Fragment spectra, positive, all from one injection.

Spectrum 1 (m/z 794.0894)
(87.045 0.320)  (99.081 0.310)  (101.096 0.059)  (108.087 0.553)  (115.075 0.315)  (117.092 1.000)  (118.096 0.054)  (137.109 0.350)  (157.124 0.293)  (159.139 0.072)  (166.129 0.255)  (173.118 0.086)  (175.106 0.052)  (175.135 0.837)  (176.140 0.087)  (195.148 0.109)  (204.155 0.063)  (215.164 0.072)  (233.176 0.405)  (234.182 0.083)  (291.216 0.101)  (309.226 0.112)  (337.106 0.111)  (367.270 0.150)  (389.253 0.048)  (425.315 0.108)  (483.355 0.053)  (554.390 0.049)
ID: By mass alone: 159.139 C9H19O2+, 157.124 C9H17O2+, 137.109 C8H13N2+, 87.045 C4H7O2+. No formula scored well. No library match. RT 9.8 min.

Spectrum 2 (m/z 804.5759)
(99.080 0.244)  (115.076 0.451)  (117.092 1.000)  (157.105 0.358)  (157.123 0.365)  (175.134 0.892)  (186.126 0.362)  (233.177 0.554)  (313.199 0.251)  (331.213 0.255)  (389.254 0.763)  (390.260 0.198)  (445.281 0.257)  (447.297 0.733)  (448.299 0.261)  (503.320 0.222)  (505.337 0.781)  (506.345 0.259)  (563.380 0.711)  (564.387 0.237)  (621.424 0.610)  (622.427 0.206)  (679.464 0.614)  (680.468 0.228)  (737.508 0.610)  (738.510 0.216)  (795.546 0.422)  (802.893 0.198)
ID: No formula scored well. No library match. RT 9.9 min.

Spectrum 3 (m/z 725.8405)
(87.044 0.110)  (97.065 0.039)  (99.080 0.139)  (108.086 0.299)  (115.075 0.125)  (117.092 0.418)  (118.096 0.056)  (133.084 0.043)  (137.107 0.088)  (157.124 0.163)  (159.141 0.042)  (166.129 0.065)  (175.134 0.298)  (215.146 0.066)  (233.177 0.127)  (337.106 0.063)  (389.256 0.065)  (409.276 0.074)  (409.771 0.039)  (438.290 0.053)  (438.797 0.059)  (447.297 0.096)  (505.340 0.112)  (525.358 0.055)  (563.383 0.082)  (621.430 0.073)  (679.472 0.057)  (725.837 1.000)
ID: By mass alone: 157.124 C9H17O2+, 87.044 C4H7O2+. No formula scored well. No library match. RT 10.0 min.

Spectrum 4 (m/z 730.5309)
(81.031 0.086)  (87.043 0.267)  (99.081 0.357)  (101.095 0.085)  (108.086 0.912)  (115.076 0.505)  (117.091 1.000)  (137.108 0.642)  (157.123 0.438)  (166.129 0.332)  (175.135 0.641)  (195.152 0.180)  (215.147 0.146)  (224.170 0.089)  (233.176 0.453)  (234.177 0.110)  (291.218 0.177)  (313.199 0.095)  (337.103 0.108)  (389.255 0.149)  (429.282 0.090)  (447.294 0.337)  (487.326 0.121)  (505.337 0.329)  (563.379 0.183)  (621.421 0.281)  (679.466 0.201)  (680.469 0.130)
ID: By mass alone: 137.108 C8H13N2+, 87.043 C4H7O2+. No formula scored well. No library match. RT 10.1 min.

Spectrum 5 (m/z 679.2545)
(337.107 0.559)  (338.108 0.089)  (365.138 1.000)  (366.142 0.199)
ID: Candidate ion formulas, none certain: C40H39O10+ 0.15. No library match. RT 10.3 min.

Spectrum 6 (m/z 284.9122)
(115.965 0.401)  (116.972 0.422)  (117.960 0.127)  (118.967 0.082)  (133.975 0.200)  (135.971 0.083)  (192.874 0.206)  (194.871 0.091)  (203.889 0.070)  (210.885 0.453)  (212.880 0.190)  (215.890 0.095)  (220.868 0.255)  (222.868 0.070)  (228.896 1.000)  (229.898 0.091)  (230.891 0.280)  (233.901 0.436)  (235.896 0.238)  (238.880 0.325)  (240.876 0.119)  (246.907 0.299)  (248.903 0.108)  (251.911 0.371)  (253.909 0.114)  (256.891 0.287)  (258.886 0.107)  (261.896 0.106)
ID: Likely inorganic or metal-containing ion. (p = 0.80). RT 10.4 min.

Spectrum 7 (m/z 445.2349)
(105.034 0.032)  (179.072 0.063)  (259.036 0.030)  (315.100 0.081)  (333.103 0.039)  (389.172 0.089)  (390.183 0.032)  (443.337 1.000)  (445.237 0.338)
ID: The ion is C20H39NaO7P+. Another ion of the same compound would help confirm this. Some main peaks are unassigned, so the spectrum may be mixed. RT 10.5 min.

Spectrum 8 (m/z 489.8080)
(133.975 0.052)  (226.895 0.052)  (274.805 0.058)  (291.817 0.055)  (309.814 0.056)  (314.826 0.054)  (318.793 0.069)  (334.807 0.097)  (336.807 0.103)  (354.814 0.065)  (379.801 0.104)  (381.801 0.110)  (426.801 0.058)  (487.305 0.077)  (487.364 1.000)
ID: Likely inorganic or metal-containing ion. (p = 0.80). RT 10.7 min.

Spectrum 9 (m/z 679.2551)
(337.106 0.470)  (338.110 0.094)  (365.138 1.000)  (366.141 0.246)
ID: Candidate ion formulas, none certain: C40H39O10+ 0.17. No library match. RT 10.9 min.

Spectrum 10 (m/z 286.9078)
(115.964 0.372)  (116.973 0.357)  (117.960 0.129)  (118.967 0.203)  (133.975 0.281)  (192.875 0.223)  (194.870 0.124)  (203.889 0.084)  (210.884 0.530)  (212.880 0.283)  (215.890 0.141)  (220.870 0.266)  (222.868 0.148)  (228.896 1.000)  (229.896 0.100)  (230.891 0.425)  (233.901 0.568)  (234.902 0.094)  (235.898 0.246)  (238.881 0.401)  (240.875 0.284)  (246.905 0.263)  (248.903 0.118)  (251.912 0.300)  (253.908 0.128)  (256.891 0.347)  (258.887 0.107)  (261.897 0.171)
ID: Likely inorganic or metal-containing ion. (p = 0.80). RT 11.0 min.

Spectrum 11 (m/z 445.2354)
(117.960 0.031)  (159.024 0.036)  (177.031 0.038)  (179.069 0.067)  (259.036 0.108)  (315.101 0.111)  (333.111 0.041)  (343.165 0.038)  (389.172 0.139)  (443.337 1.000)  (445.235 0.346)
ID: Tentative composition C20H39NaO7P+. This scan alone may not settle the call. Some main peaks are unassigned, so the spectrum may be mixed. RT 11.1 min.

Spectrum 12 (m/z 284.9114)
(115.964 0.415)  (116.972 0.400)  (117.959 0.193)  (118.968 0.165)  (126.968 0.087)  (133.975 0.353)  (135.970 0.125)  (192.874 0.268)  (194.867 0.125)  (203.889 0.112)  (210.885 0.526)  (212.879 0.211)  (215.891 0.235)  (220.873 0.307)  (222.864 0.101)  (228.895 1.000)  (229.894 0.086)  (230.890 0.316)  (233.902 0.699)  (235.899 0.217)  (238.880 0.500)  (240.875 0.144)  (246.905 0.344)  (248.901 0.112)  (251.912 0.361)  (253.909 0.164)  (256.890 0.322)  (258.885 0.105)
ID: Likely inorganic or metal-containing ion. (p = 0.80). RT 11.2 min.

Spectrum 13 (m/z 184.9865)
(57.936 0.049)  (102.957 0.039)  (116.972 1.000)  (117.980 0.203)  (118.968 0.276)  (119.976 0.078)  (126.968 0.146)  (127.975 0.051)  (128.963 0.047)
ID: Likely inorganic or metal-containing ion. (p = 0.80). RT 11.2 min.

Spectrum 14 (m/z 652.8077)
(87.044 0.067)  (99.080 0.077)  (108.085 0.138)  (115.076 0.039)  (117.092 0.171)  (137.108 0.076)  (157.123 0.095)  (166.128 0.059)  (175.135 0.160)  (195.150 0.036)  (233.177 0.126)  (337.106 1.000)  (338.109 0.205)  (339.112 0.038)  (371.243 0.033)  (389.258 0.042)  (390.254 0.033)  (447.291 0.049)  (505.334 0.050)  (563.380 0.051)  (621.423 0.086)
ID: By mass alone: 137.108 C8H13N2+, 87.044 C4H7O2+. No formula scored well. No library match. RT 11.2 min.

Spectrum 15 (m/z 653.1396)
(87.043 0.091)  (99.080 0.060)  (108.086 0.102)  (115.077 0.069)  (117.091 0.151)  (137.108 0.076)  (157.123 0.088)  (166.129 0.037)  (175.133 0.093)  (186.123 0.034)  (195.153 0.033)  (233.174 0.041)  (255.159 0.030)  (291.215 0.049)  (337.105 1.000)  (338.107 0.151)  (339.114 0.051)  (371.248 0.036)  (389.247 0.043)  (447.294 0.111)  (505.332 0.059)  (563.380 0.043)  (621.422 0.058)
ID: By mass alone: 137.108 C8H13N2+, 87.043 C4H7O2+. No formula scored well. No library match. RT 11.3 min.

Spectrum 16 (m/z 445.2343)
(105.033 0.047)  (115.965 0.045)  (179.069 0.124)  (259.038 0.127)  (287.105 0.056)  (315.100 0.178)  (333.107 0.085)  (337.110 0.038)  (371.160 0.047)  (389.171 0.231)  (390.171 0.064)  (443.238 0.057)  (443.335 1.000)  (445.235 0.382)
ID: Tentative composition C20H39NaO7P+. Another ion of the same compound would help confirm this. Some main peaks are unassigned, so the spectrum may be mixed. RT 11.7 min.

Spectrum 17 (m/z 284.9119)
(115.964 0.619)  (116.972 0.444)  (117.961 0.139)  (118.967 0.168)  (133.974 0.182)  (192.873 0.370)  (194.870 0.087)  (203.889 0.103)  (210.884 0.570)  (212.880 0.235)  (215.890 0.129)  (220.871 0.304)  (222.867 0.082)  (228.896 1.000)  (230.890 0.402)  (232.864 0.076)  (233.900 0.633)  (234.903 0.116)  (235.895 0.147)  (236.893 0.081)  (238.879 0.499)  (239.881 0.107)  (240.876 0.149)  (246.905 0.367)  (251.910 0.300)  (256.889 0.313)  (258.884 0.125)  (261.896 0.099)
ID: Likely inorganic or metal-containing ion. (p = 0.80). RT 11.7 min.

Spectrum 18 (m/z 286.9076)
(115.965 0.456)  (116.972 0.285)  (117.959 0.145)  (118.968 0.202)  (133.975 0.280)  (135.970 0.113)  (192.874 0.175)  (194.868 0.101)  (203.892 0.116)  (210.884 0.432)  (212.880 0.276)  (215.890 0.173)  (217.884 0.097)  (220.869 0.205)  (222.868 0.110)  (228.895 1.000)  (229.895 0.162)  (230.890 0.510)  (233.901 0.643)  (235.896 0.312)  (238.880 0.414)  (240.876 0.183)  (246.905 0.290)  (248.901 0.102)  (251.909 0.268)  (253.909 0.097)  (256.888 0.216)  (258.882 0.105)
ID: Likely inorganic or metal-containing ion. (p = 0.80). RT 12.0 min.

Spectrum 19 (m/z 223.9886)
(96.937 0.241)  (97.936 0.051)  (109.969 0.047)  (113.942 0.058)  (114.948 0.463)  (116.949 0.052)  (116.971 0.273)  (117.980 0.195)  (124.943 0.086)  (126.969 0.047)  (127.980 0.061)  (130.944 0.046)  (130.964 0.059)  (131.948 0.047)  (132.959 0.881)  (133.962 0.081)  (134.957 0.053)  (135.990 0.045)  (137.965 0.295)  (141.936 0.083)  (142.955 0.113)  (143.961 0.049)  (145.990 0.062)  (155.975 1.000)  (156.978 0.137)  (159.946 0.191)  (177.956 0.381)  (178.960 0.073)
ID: Likely inorganic or metal-containing ion. (p = 0.80). RT 12.1 min.

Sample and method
Organism or sample type: Homo sapiens
Mass spectrometer: maXis
Preparation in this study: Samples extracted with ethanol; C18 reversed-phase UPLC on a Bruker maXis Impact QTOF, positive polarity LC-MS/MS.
Material: oral cavity swab
Method: C18 RP-UPLC maXis Impact positive mode
Clinical group: healthy late preterm infant
